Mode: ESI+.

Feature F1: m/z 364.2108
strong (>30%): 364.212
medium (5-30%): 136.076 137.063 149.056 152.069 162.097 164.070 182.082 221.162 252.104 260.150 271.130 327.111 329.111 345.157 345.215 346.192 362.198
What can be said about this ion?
Best ion formula, uncertain: C20H30NO5+. tR 2.4 min.

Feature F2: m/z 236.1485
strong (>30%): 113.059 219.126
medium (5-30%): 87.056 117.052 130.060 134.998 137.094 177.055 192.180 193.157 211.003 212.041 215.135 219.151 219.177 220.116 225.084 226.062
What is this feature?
Best ion formula, uncertain: C10H22NO5+. Estimated probability 0.69. tR 2.5 min.
Annotated peaks: 113.059 = C6H9O2+

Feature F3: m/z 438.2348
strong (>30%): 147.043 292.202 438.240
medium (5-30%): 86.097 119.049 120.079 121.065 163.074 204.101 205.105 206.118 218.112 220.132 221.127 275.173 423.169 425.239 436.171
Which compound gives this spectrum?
Small ions: 121.065 C8H9O+. tR 2.5 min.

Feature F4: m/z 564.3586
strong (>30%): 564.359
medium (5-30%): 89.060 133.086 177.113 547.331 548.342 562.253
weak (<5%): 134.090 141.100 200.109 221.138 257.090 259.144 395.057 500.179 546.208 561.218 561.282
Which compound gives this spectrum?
[M+NH4]+ of C24H50O13, probably dodecaethylene glycol, OCCOCCOCCOCCOCCOCCOCCOCCOCCOCCOCCOCCO. tR 2.5 min.

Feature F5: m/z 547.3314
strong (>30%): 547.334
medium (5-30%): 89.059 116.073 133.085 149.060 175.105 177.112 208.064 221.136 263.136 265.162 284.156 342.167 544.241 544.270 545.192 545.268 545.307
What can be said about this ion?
[M+H]+ of C24H50O13; best candidate, uncertain: dodecaethylene glycol, OCCOCCOCCOCCOCCOCCOCCOCCOCCOCCOCCOCCO. tR 2.5 min.

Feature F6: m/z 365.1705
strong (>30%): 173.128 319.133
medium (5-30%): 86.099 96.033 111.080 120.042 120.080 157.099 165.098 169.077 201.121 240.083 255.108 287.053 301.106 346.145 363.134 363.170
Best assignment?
Small ions: 173.128 C8H17N2O2+, 120.080 C8H10N+, 111.080 C7H11O+. tR 2.5 min.

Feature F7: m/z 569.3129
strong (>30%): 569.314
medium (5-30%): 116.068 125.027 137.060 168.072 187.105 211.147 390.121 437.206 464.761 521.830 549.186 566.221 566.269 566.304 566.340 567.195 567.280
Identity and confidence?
Best ion formula, uncertain: C24H50NaO13+. Another ion of the same compound would help confirm this. tR 2.5 min.

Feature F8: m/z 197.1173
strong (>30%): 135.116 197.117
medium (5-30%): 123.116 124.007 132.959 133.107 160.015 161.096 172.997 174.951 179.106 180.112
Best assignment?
[M+H]+ of C11H16O3; best candidate, uncertain: Loliolide, CC1(C)CC(O)CC2(C)OC(=O)C=C12. tR 2.5 min.

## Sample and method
Sample origin: Mus musculus
MS platform: Bruker impact HD (Q-TOF)
Time: embryonic day 17.5
Material: feces
Title: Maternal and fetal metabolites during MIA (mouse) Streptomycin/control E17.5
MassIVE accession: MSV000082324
